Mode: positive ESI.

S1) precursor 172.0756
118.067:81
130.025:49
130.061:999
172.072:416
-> Ion formula probably C11H10NO+. Some main peaks are unassigned, so the spectrum may be mixed. It comes off at 8.2 min.

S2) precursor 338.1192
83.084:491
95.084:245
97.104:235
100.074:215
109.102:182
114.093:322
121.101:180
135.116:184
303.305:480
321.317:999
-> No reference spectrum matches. No confident formula. Fragments with one fitting formula: 121.101 C9H13+, 83.084 C6H11+. It comes off at 8.4 min.

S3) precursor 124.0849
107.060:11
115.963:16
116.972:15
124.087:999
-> Likely inorganic or metal-containing ion. It comes off at 8.4 min.

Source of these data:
Instrument: maXis
Study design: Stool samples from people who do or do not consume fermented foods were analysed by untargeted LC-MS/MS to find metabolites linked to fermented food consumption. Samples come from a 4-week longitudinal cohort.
This injection: run type: blank
Data set: Danone fermentation study
